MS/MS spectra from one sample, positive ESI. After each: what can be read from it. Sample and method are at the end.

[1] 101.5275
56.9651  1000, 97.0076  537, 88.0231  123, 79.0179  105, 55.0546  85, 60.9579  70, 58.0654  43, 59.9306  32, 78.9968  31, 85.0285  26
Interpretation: Not annotated. RT = 3.9 min

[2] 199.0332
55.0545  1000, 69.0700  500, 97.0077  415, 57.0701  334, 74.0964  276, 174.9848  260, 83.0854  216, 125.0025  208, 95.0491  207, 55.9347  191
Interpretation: Unassigned. RT = 5.5 min

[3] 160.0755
118.0657  1000 = C8H8N+ loss of C2H2O, 55.9347  908, 132.0808  893 = C9H10N+ loss of CO, 117.0573  876 = C8H7N+•, 130.0651  776 = C9H8N+ loss of CH2O, 95.0491  721 = C6H7O+ loss of C4H3N, 51.0233  653 = C4H3+, 50.0155  629 = C4H2+•, 96.0524  593, 115.0541  546 = C9H7+ loss of CH3NO
Interpretation: Ion C10H10NO+, likely [M+H]+ of C10H9NO; structure open. RT = 4.5 min.
Possible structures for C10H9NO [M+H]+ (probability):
Indole-3-acetaldehyde, O=CCc1c[nH]c2ccccc12, p=0.13
none of these, p=0.87

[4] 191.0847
72.0444  1000 = C3H6NO+, 146.0271  572 = C5H8NO2S+ loss of C2H7N, 116.9662  245, 63.9425  228, 167.9775  174, 139.9819  47, 56.9650  43, 74.9998  35, 91.0544  24, 56.0498  22
Interpretation: Ion C7H15N2O2S+, likely [M+H]+ of C7H14N2O2S; structure open. RT = 5.2 min.
Possible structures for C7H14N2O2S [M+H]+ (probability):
CN(C)C(=O)CSC(=O)N(C)C (in silico), p=0.14
none of these, p=0.86

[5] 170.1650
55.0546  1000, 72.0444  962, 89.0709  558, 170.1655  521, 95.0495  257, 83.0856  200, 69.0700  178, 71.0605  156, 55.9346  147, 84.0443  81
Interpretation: Ion C9H20N3+, likely [M+H]+ of C9H19N3; structure open. RT = 5.5 min

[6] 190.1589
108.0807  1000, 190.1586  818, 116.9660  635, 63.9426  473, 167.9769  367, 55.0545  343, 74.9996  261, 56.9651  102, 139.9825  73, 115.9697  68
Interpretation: Ion C13H20N+, likely [M+H]+ of C13H19N; structure open. RT = 5.8 min

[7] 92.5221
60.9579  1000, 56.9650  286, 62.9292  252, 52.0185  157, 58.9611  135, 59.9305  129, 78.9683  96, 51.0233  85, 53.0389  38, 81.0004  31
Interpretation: No annotation. RT = 5.9 min

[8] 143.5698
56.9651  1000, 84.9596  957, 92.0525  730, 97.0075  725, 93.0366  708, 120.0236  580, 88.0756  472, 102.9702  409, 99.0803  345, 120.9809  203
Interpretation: Unassigned. RT = 4.8 min

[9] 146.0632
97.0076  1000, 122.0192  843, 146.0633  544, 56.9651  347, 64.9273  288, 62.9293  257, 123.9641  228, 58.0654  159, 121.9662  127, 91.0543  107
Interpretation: Fragments with one fitting formula: 58.0654 C3H8N+. RT = 4.7 min

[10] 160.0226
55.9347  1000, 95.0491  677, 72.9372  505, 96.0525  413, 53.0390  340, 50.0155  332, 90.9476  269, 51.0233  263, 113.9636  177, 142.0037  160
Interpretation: Not annotated. RT = 3.7 min

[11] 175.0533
129.0480  1000 = C5H9N2S+ loss of CH2O2, 55.9347  598, 97.0077  578, 56.0498  430 = C3H6N+, 125.0023  416, 57.0702  295 = C4H9+, 175.0542  279 = precursor, 58.0654  160 = C3H8N+, 56.9651  159, 51.0233  86 = C4H3+
Interpretation: Best ion formula, uncertain: C6H11N2O2S+. Likely class: Carboxylic acids and derivatives. RT = 4.3 min.
Possible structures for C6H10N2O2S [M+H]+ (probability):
2-(3-methyl-2-sulfanylideneimidazolidin-1-yl)acetic acid, CN1CCN(CC(=O)O)C1=S, p=0.41
none of these, p=0.59

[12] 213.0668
95.0491  1000 = C6H7O+, 141.0004  553, 51.0233  522 = C4H3+, 158.0270  500 = C6H8NO2S+ loss of CH6NNa, 53.0389  394 = C4H5+, 50.0155  368 = C4H2+•, 105.0447  182 = C6H5N2+, 57.0702  99 = C4H9+, 77.0385  72 = C6H5+, 72.0809  26
Interpretation: Ion C7H14N2NaO2S+, likely [M+Na]+ of C7H14N2O2S; structure open. This ion alone may not settle the call. RT = 5.2 min

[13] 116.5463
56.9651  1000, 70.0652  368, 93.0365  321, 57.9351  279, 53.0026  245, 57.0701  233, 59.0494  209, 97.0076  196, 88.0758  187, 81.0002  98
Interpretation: No annotation. RT = 3.7 min

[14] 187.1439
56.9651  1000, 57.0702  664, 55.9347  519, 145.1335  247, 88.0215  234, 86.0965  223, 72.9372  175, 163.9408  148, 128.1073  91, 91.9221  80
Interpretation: Ion C9H19N2O2+, likely [M+H]+ of C9H18N2O2; structure open. Much of the strong signal is not assigned to this ion. RT = 4.1 min

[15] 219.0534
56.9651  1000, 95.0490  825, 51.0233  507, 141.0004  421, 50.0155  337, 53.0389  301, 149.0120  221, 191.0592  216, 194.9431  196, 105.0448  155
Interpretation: Mass differences fit CO to 191.0592. Fragments with one fitting formula: 105.0448 C6H5N2+, 95.0490 C6H7O+, 53.0389 C4H5+, 51.0233 C4H3+. RT = 3.7 min

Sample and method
Sample origin: Homo sapiens
MS platform: Q Exactive
Clinical group: first episode psychosis
Material: plasma
Project: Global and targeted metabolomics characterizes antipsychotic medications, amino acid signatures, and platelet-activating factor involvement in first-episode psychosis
